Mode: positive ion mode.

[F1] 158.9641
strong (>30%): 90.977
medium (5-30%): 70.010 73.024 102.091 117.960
Likely inorganic or metal-containing ion. A better scan would help confirm this. (p = 0.78). It comes off at 11.7 min.

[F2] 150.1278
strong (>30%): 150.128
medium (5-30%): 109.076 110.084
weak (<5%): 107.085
Best ion formula, uncertain: C10H16N+. A better scan would help confirm this. It comes off at 11.5 min.

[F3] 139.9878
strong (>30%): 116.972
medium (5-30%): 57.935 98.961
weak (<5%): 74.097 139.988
Likely inorganic or metal-containing ion. (p = 0.80). It comes off at 11.6 min.

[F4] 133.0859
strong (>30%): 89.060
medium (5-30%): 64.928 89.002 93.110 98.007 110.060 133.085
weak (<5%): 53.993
Tentative formulas, best first: C6H13O3+ 0.14. By mass alone: 89.060 C4H9O2+. It comes off at 11.7 min.

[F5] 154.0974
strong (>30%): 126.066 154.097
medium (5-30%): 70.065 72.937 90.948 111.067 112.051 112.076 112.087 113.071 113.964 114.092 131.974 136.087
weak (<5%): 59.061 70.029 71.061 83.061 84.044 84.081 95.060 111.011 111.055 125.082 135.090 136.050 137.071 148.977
C7H12N3O+; most likely C7H11N3O as [M+H]+. No structure assigned. (p = 0.85). It comes off at 11.7 min.
Candidates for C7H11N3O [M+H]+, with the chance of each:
- N-Acetylhistamine, CC(=O)NCCc1c[nH]cn1: 0.11
- not listed: 0.89
Assigned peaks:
- 70.065 C4H8N+ loss of C3H4N2O
- 112.051 C4H6N3O+ loss of C3H6
- 112.076 C6H10NO+ loss of CH2N2
- 112.087 C5H10N3+ loss of C2H2O
- 113.071 C5H9N2O+ loss of C2H3N
- 114.092 C6H12NO+ loss of CN2
- 126.066 C5H8N3O+ loss of C2H4
- 136.087 C7H10N3+ loss of H2O
- 154.097 C7H12N3O+ precursor

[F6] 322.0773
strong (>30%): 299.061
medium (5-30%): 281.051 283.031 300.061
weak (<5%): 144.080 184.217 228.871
Likely siloxane background ion. (p = 0.95). It comes off at 11.4 min.

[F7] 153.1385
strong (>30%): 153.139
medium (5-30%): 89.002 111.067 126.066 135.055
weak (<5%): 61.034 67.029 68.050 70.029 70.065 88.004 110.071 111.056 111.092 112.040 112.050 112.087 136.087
Best ion formula, uncertain: C9H17N2+. A better scan would help confirm this. It comes off at 11.7 min.

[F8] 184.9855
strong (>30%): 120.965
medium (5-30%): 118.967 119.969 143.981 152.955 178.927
Likely inorganic or metal-containing ion. (p = 0.80). It comes off at 11.4 min.

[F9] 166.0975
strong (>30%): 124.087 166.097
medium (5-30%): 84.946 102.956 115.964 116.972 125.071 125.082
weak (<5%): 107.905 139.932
C8H12N3O+; most likely C8H11N3O as [M+H]+. No structure assigned. (p = 0.84). It comes off at 11.1 min.
Candidates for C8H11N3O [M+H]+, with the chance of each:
- N-(2,5-dimethylpyrimidin-4-yl)acetamide, CC(=O)Nc1nc(C)ncc1C (in silico): 0.08
- N-(4,6-dimethylpyrimidin-2-yl)acetamide, CC(=O)Nc1nc(C)cc(C)n1: 0.04
- not listed: 0.88
Assigned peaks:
- 124.087 C6H10N3+ loss of C2H2O
- 125.071 C6H9N2O+ loss of C2H3N
- 166.097 C8H12N3O+ precursor

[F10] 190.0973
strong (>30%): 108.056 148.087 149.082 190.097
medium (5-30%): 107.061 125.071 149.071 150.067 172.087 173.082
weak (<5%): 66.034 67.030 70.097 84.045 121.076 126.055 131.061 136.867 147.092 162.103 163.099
C10H12N3O+; most likely C10H11N3O as [M+H]+. No structure assigned. (p = 0.77). It comes off at 11.7 min.
Candidates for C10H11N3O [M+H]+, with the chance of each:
- Cc1cc(C)n2c(=O)cc(C)nc2n1 (in silico): 0.10
- not listed: 0.90
Assigned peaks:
- 66.034 C4H4N+
- 67.030 C3H3N2+
- 84.045 C4H6NO+
- 107.061 C6H7N2+ loss of C4H5NO
- 108.056 C5H6N3+ loss of C5H6O
- 121.076 C7H9N2+ loss of C3H3NO
- 125.071 C6H9N2O+ loss of C4H3N
- 131.061 C8H7N2+ loss of C2H5NO
- 147.092 C9H11N2+ loss of HNCO
- 148.087 C8H10N3+ loss of C2H2O
- 149.071 C8H9N2O+ loss of C2H3N
- 150.067 C7H8N3O+ loss of C3H4
- 162.103 C9H12N3+ loss of CO
- 172.087 C10H10N3+ loss of H2O
- 190.097 C10H12N3O+ precursor

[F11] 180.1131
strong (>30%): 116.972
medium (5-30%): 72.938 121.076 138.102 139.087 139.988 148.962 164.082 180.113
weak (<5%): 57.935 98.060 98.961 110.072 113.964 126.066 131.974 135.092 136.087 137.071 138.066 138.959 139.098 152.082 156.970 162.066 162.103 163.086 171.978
Best ion formula, uncertain: C9H14N3O+. A better scan would help confirm this. Much of the strong signal is not assigned to this ion. It comes off at 11.7 min.

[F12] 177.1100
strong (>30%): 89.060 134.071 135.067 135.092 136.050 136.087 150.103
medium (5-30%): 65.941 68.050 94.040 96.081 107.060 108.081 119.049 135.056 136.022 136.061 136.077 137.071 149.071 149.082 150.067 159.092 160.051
Possibly a dimer of the ion at 89.060. By mass alone: 108.081 C7H10N+, 96.081 C6H10N+, 68.050 C4H6N+. It comes off at 11.7 min.

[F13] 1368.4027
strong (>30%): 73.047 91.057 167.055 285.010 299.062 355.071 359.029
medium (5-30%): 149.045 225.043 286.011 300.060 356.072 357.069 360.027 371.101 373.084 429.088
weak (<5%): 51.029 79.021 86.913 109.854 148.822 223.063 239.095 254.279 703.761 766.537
Likely siloxane background ion. (p = 0.95). It comes off at 11.5 min.

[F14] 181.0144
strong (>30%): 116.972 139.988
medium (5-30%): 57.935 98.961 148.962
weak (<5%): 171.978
Likely inorganic or metal-containing ion. (p = 0.80). It comes off at 11.5 min.

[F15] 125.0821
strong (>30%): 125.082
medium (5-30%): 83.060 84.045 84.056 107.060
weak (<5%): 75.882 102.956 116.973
Best ion formula, uncertain: C5H9N4+. It comes off at 11.1 min.

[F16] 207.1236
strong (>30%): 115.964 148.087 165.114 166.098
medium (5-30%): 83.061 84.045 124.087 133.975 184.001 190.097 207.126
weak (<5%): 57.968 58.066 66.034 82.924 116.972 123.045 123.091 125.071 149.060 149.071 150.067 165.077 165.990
Composition C10H15N4O+; not identified further. (p = 0.95). It comes off at 11.7 min.
Assigned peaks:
- 83.061 C4H7N2+
- 84.045 C4H6NO+
- 124.087 C6H10N3+ loss of C4H5NO
- 125.071 C6H9N2O+ loss of C4H6N2
- 148.087 C8H10N3+ loss of C2H5NO
- 149.071 C8H9N2O+ loss of C2H6N2
- 165.077 C7H9N4O+ loss of C3H6
- 165.114 C8H13N4+ loss of C2H2O
- 166.098 C8H12N3O+ loss of C2H3N
- 190.097 C10H12N3O+ loss of NH3
- 207.126 C10H15N4O+ precursor

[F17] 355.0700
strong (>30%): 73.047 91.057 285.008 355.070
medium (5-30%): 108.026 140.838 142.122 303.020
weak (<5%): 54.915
Likely siloxane background ion. (p = 0.95). It comes off at 11.5 min.

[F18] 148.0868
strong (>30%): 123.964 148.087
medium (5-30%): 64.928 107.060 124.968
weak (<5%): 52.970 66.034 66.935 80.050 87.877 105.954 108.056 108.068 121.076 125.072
C8H10N3+; most likely C8H9N3 as [M+H]+. No structure assigned. It comes off at 11.7 min.

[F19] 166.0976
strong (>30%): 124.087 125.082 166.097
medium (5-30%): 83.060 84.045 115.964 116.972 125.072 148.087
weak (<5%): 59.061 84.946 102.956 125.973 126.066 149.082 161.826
C8H12N3O+; most likely C8H11N3O as [M+H]+. No structure assigned. (p = 0.87). It comes off at 11.7 min.
Candidates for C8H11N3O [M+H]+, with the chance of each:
- N-(2,5-dimethylpyrimidin-4-yl)acetamide, CC(=O)Nc1nc(C)ncc1C (in silico): 0.09
- CC(=O)Nc1cnc(C)nc1C (in silico): 0.04
- CC(=O)Nc1nc(C)cnc1C (in silico): 0.04
- not listed: 0.83
Assigned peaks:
- 83.060 C4H7N2+ loss of C4H5NO
- 84.045 C4H6NO+ loss of C4H6N2
- 124.087 C6H10N3+ loss of C2H2O
- 125.072 C6H9N2O+ loss of C2H3N
- 148.087 C8H10N3+ loss of H2O
- 166.097 C8H12N3O+ precursor

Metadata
Species: Mus musculus
Mass spectrometer: Q Exactive
Preparation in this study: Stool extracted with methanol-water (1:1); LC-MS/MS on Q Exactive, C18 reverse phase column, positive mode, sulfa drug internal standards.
Material: stool
Sleep: sleep deprivation
Strain: C57BL/6N
Time: pre sleep deprivation
Latitude and longitude as deposited: 42.06 N, 87.67 W
Treatment: BBS (control)
Method: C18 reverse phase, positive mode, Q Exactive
Extract: methanol-water (1:1)
Data set: ONR Primary - Stool
